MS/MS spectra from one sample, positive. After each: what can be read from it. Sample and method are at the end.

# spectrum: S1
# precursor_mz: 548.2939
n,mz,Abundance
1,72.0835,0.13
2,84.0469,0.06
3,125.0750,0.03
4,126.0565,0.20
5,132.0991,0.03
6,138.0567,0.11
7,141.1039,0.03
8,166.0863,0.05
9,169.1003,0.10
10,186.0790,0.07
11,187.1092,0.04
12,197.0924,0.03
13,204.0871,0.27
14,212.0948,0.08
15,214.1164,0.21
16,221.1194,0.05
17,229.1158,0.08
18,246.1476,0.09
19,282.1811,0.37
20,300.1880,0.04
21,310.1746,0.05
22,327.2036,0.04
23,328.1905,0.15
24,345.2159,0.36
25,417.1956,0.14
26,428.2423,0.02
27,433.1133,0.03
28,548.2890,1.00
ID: Losses from the precursor: C8H13NO5 to 345.2159. No formula scored well. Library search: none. RT = 5.7 min

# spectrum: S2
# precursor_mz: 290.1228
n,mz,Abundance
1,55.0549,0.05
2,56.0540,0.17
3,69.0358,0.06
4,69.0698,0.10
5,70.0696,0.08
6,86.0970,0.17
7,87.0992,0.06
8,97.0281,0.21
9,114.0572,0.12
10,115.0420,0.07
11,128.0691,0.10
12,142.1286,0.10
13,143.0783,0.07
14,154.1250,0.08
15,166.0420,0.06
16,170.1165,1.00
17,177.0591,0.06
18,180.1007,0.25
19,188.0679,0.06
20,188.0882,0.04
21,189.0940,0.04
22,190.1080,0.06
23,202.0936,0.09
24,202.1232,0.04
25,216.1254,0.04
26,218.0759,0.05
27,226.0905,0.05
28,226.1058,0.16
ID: Tentative composition C12H20NO7+. RT = 5.7 min

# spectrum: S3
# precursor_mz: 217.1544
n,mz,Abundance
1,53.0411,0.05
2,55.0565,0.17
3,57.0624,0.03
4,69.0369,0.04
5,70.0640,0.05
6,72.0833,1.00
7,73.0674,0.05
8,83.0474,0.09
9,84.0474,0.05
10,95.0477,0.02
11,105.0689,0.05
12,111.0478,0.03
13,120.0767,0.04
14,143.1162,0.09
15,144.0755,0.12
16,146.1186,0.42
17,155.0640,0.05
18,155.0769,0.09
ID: Tentative composition C10H21N2O3+. Another ion of the same compound would help confirm this. Much of the strong signal is not assigned to this ion. RT = 5.7 min

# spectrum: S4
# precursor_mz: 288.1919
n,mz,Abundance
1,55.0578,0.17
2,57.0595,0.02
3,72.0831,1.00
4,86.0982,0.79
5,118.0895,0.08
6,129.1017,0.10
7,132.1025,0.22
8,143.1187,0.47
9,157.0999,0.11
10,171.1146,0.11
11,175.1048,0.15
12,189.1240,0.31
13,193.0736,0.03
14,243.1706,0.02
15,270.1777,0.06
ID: The ion is C13H26N3O4+. This scan alone may not settle the call. Much of the strong signal is not assigned to this ion. RT = 5.7 min

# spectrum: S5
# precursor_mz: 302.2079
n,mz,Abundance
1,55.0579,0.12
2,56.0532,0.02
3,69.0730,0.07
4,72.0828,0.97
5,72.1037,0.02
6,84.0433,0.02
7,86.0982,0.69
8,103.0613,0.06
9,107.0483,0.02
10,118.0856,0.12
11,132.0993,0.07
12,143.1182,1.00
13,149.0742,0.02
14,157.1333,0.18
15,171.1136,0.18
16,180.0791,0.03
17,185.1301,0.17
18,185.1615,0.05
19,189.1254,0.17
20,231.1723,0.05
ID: Tentative composition C14H28N3O4+. This scan alone may not settle the call. Confidence 0.71. RT = 5.7 min.
Assigned peaks: m/z 118.0856 C5H12NO2+; m/z 143.1182 C7H15N2O+; m/z 157.1333 C8H17N2O+; m/z 171.1136 C8H15N2O2+; m/z 185.1301 C9H17N2O2+; m/z 189.1254 C11H15N3+•; m/z 231.1723 C11H23N2O3+ (C3H5NO lost)
Chance of each structure for C14H27N3O4 [M+H]+: 10% Gly-Ile-Ile, CCC(C)C(NC(=O)C(NC(=O)CN)C(C)CC)C(=O)O; 5% Ala-Val-Leu, CC(C)CC(NC(=O)C(NC(=O)C(C)N)C(C)C)C(=O)O; 3% Leu-Ala-Val, CC(C)CC(N)C(=O)NC(C)C(=O)NC(C(=O)O)C(C)C; 3% Ala-Val-Ile, CCC(C)C(NC(=O)C(NC(=O)C(C)N)C(C)C)C(=O)O; 3% Val-Ala-Ile, CCC(C)C(NC(=O)C(C)NC(=O)C(N)C(C)C)C(=O)O; 76% something else

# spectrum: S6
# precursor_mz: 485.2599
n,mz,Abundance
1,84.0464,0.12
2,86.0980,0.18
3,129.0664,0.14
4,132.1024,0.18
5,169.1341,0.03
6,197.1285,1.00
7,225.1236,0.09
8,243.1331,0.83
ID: Tentative composition C22H37N4O8+. Class: Carboxylic acids and derivatives. Confidence 0.90. RT = 5.8 min.
Assigned peaks: m/z 129.0664 C5H9N2O2+; m/z 132.1024 C6H14NO2+; m/z 197.1285 C10H17N2O2+; m/z 225.1236 C11H17N2O3+; m/z 243.1331 C11H19N2O4+

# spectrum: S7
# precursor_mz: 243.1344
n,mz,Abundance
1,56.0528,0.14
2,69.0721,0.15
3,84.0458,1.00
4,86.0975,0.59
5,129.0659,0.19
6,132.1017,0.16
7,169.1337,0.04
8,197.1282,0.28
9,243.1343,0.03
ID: Likely formula C11H18N2O4 ([M+H]+, ion C11H19N2O4+). RT = 5.8 min

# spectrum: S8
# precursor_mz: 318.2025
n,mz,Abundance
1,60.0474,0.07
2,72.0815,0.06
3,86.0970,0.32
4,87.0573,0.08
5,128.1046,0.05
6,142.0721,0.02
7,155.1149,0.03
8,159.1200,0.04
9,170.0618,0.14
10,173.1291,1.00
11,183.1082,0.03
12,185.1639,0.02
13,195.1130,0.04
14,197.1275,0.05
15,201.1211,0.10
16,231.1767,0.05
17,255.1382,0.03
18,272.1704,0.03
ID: Likely formula C14H27N3O5 ([M+H]+, ion C14H28N3O5+). This scan alone may not settle the call. Confidence 0.86. RT = 5.8 min.
Assigned peaks: m/z 72.0815 C4H10N+; m/z 86.0970 C5H12N+; m/z 173.1291 C8H17N2O2+
Chance of each structure for C14H27N3O5 [M+H]+: 10% Ser-Val-Leu, CC(C)CC(NC(=O)C(NC(=O)C(N)CO)C(C)C)C(=O)O; 5% Ser-Leu-Val, CC(C)CC(NC(=O)C(N)CO)C(=O)NC(C(=O)O)C(C)C; 4% Ser-Val-Ile, CCC(C)C(NC(=O)C(NC(=O)C(N)CO)C(C)C)C(=O)O; 81% something else

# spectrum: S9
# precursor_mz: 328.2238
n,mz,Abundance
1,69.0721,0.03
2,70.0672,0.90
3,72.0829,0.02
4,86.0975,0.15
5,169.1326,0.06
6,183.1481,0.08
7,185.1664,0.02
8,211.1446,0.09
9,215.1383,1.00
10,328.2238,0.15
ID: [M+H]+ of C16H29N3O4; a weak lead is CCC(C)C(NC(=O)C1CCCN1C(=O)C(N)C(C)C)C(=O)O or something close to it. Confidence 0.52. RT = 5.8 min.
Assigned peaks: m/z 86.0975 C5H12N+; m/z 211.1446 C11H19N2O2+; m/z 215.1383 C10H19N2O3+; m/z 328.2238 C16H30N3O4+ (precursor)
Chance of each structure for C16H29N3O4 [M+H]+: 28% Ile-Pro-Val, CCC(C)C(N)C(=O)N1CCCC1C(=O)NC(C(=O)O)C(C)C; 10% Leu-Pro-Val, CC(C)CC(N)C(=O)N1CCCC1C(=O)NC(C(=O)O)C(C)C; 3% CCC(C)C(NC(=O)C1CCCN1C(=O)C(N)C(C)C)C(=O)O; 59% something else

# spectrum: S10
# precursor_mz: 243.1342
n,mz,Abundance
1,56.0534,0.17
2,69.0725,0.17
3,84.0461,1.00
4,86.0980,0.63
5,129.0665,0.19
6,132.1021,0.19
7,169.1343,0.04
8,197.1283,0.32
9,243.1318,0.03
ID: The ion is C11H19N2O4+. This scan alone may not settle the call. Much of the strong signal is not assigned to this ion. RT = 5.8 min

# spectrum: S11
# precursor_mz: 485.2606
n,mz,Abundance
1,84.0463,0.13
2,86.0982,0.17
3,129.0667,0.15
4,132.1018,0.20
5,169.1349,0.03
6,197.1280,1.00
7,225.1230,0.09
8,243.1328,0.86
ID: Tentative composition C22H37N4O8+. Class: Carboxylic acids and derivatives. Confidence 0.90. RT = 5.8 min.
Assigned peaks: m/z 129.0667 C5H9N2O2+; m/z 132.1018 C6H14NO2+; m/z 197.1280 C10H17N2O2+; m/z 225.1230 C11H17N2O3+

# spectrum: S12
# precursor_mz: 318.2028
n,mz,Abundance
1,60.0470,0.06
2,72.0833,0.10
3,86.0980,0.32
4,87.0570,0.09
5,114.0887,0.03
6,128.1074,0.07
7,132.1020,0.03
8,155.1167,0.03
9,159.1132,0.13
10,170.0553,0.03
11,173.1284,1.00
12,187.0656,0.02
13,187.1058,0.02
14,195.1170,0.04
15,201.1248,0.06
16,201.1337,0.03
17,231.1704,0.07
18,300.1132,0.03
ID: Likely formula C14H27N3O5 ([M+H]+, ion C14H28N3O5+). Class: Carboxylic acids and derivatives. This scan alone may not settle the call. Confidence 0.88. RT = 5.8 min.
Assigned peaks: m/z 128.1074 C7H14NO+; m/z 159.1132 C7H15N2O2+; m/z 173.1284 C8H17N2O2+; m/z 201.1248 C9H17N2O3+; m/z 231.1704 C11H23N2O3+ (C3H5NO2 lost)
Chance of each structure for C14H27N3O5 [M+H]+: 10% Ser-Val-Leu, CC(C)CC(NC(=O)C(NC(=O)C(N)CO)C(C)C)C(=O)O; 5% Ser-Leu-Val, CC(C)CC(NC(=O)C(N)CO)C(=O)NC(C(=O)O)C(C)C; 4% Ser-Val-Ile, CCC(C)C(NC(=O)C(NC(=O)C(N)CO)C(C)C)C(=O)O; 81% something else

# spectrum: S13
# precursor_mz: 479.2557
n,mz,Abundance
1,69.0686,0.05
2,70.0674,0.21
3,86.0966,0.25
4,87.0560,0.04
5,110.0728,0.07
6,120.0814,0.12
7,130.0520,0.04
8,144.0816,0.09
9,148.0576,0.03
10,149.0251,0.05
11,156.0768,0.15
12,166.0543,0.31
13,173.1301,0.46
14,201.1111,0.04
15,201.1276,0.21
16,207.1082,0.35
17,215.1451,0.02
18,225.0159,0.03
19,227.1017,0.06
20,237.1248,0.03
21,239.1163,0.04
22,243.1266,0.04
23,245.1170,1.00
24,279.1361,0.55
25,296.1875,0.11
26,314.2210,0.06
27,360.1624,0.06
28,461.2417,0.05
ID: By mass alone: 156.0768 C6H10N3O2+, 144.0816 C10H10N+, 120.0814 C8H10N+, 86.0966 C5H12N+. Possible markers: 86.0966 (leucine or isoleucine immonium). No formula scored well. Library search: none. RT = 5.8 min

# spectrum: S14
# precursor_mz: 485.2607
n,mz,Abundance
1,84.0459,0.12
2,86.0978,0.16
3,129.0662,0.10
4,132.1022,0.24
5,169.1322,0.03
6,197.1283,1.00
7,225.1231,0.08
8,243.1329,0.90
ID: Tentative composition C22H37N4O8+. Class: Carboxylic acids and derivatives. Confidence 0.90. RT = 5.8 min.
Assigned peaks: m/z 86.0978 C5H12N+; m/z 129.0662 C5H9N2O2+; m/z 132.1022 C6H14NO2+; m/z 197.1283 C10H17N2O2+; m/z 225.1231 C11H17N2O3+; m/z 243.1329 C11H19N2O4+

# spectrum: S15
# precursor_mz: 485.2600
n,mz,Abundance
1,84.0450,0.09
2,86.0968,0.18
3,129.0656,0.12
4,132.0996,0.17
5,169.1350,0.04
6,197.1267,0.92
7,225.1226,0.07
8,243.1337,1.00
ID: Tentative composition C22H37N4O8+. Class: Carboxylic acids and derivatives. Confidence 0.90. RT = 5.8 min.
Assigned peaks: m/z 84.0450 C4H6NO+; m/z 86.0968 C5H12N+; m/z 129.0656 C5H9N2O2+; m/z 225.1226 C11H17N2O3+; m/z 243.1337 C11H19N2O4+

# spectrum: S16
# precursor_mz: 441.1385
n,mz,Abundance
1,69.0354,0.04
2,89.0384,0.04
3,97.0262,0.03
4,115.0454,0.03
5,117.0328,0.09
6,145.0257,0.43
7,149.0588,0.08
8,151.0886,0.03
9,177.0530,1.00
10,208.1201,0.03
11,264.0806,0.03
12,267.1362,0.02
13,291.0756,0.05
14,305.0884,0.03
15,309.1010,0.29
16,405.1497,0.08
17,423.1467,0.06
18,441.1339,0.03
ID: Tentative composition C20H25O11+. May be an in-source fragment. RT = 5.8 min

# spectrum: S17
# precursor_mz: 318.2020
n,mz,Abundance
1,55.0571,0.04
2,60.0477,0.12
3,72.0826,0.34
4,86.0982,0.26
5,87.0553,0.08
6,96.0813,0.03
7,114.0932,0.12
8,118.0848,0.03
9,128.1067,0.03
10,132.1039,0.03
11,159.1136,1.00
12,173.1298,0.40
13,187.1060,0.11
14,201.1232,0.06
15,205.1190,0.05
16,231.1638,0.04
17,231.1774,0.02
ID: Likely formula C14H27N3O5 ([M+H]+, ion C14H28N3O5+). Class: Carboxylic acids and derivatives. This scan alone may not settle the call. Confidence 0.93. RT = 5.9 min.
Assigned peaks: m/z 87.0553 C3H7N2O+; m/z 159.1136 C7H15N2O2+; m/z 173.1298 C8H17N2O2+; m/z 201.1232 C9H17N2O3+; m/z 205.1190 C8H17N2O4+
Chance of each structure for C14H27N3O5 [M+H]+: 11% Ser-Val-Leu, CC(C)CC(NC(=O)C(NC(=O)C(N)CO)C(C)C)C(=O)O; 5% Ser-Leu-Val, CC(C)CC(NC(=O)C(N)CO)C(=O)NC(C(=O)O)C(C)C; 4% Ser-Val-Ile, CCC(C)C(NC(=O)C(NC(=O)C(N)CO)C(C)C)C(=O)O; 80% something else

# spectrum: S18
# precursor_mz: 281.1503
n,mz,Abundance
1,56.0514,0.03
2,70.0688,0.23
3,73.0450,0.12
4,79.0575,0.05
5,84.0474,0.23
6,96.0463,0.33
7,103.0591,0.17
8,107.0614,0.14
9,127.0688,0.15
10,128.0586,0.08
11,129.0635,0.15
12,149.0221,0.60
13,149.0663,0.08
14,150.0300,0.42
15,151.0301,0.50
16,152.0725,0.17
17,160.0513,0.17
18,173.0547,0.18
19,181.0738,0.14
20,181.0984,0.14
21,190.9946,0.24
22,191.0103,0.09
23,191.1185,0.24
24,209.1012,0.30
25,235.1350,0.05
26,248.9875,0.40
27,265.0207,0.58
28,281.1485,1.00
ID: Tentative composition C14H21N2O4+. This scan alone may not settle the call. RT = 5.9 min

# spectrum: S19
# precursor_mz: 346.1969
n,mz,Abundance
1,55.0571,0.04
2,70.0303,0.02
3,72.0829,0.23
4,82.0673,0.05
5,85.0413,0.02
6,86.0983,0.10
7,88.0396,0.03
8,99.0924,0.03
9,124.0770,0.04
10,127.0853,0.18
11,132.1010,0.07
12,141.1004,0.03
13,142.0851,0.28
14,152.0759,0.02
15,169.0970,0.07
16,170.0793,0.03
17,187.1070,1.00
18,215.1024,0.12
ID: Tentative composition C18H29NNaO4+. Another ion of the same compound would help confirm this. Much of the strong signal is not assigned to this ion. RT = 5.9 min

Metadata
Source given for the study: vinegar
MS platform: Agilent 5977B,  TripleTOF5600
Sample: material: commercial vinegar
Dataset: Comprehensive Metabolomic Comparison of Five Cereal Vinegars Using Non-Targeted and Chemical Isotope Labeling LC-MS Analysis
Keywords: GC-MS, LC-MS
MassIVE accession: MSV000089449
